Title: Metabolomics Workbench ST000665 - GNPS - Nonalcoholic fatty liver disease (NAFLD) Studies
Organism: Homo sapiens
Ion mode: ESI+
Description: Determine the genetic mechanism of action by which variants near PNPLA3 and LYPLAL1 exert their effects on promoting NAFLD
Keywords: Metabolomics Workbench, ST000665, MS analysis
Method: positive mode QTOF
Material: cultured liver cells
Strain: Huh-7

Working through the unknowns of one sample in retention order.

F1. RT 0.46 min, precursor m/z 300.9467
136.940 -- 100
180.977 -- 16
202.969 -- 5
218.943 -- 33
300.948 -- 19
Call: Reads as inorganic or metal-containing ion. Confidence 0.80.

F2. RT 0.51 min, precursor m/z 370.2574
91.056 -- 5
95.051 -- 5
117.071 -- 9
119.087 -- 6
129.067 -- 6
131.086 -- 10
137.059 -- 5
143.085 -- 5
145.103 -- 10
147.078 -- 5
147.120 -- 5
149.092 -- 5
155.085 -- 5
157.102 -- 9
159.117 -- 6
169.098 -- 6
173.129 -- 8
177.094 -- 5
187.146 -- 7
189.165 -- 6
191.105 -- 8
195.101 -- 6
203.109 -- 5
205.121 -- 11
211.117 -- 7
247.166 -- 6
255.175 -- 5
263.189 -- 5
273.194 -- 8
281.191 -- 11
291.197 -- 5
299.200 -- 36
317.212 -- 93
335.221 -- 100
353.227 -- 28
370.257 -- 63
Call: Tentatively PGI2, CCCCCC(O)C=CC1C(O)CC2OC(=CCCCC(=O)O)CC21 or a related isomer (C20H32O5, [M+NH4]+). Confidence 0.53.
Ranked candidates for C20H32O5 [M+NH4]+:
  PGI2, CCCCCC(O)C=CC1C(O)CC2OC(=CCCCC(=O)O)CC21: 0.48
  15-keto Prostaglandin E1, CCCCCC(=O)C=CC1C(O)CC(=O)C1CCCCCCC(=O)O: 0.25
  Thromboxane A2, CCCCCC(O)C=CC1OC2CC(O2)C1CC=CCCCC(=O)O: 0.07
  none of these: 0.20
Peaks:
  117.071: C9H9+
  131.086: C10H11+
  137.059: C8H9O2+
  143.085: C11H11+
  155.085: C12H11+
  157.102: C12H13+
  159.117: C12H15+
  189.165: C14H21+ loss of C6H15NO5
  195.101: C11H15O3+ loss of C9H21NO2
  255.175: C18H23O+ loss of C2H13NO4
  281.191: C20H25O+ loss of H11NO4
  291.197: C18H27O3+ loss of C2H9NO2
  299.200: C20H27O2+ loss of H9NO3
  317.212: C20H29O3+ loss of 2 H2O + NH3
  335.221: C20H31O4+ loss of H2O + NH3
  370.257: C20H36NO5+ (precursor)

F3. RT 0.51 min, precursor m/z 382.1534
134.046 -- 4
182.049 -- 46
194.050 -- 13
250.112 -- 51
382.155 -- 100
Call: Likely CSc1nc(NCC=C(C)C)c2ncn(C3OC(CO)C(O)C3O)c2n1 (C16H23N5O4S, [M+H]+). Class: Purine nucleosides. Confidence 0.78.
Ranked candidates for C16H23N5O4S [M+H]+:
  CSc1nc(NCC=C(C)C)c2ncn(C3OC(CO)C(O)C3O)c2n1: 0.78
  none of these: 0.22

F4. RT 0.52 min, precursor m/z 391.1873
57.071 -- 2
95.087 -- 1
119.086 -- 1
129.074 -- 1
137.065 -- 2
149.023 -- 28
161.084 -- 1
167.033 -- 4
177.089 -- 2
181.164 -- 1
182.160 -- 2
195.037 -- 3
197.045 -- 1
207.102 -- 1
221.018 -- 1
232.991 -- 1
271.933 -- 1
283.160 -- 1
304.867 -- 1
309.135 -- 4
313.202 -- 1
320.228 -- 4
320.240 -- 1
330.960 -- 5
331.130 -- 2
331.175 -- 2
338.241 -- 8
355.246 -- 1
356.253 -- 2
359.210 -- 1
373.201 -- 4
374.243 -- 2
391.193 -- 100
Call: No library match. Candidate ion formulas, none certain: C18H32O7P+ 0.13. By mass alone: 119.086 C9H11+, 57.071 C4H9+.

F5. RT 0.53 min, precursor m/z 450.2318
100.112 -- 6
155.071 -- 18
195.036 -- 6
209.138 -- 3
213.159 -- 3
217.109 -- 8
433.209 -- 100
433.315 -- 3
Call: Likely 1,4,7,14,17,20-hexaoxacyclohexacosane-8,13,21,26-tetrone, O=C1CCCCC(=O)OCCOCCOC(=O)CCCCC(=O)OCCOCCO1 (C20H32O10, [M+NH4]+). Class: Carboxylic acids and derivatives. Confidence 0.72.
Ranked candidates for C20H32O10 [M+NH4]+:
  1,4,7,14,17,20-hexaoxacyclohexacosane-8,13,21,26-tetrone, O=C1CCCCC(=O)OCCOCCOC(=O)CCCCC(=O)OCCOCCO1: 0.72
  none of these: 0.28
Peaks:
  155.071: C8H11O3+
  217.109: C10H17O5+
  433.209: C20H33O10+ loss of NH3

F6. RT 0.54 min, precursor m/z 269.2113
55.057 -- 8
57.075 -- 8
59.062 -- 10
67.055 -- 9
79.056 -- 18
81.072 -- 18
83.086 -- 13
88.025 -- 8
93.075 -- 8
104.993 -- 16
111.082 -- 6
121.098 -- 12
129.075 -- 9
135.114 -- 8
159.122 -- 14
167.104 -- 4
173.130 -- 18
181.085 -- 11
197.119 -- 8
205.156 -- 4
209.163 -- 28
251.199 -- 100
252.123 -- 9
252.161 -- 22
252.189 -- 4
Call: Ion formula probably C16H29O3+.

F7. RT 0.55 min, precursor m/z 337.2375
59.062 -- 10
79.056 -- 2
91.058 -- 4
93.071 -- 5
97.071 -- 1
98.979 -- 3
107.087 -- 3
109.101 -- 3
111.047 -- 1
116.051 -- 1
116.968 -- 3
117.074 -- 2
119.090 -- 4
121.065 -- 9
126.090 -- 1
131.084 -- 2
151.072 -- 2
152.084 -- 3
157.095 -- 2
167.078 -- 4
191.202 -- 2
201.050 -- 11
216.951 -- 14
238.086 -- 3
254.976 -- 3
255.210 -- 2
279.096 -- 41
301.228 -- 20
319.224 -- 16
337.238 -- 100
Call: Composition C20H33O4+; not identified further.

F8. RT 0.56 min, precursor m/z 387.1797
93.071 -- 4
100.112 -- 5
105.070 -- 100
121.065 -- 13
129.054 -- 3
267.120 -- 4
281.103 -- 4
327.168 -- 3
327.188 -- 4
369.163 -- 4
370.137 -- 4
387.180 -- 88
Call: Ion C22H27O6+, likely [M+H]+ of C22H26O6; structure open. Confidence 0.89.
Ranked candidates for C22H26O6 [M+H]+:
  Cc1ccc(C2OC3COC(c4ccc(C)cc4)OC3C(C(O)CO)O2)cc1: 0.51
  Cc1ccc(C2OCC(C3OC(c4ccc(C)cc4)OC3C(O)CO)O2)cc1: 0.05
  Cc1ccc(C2OCC(C(O)C(O)C3COC(c4ccc(C)cc4)O3)O2)cc1: 0.04
  none of these: 0.40
Peaks:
  105.070: C8H9+
  121.065: C8H9O+
  387.180: C22H27O6+ (precursor)
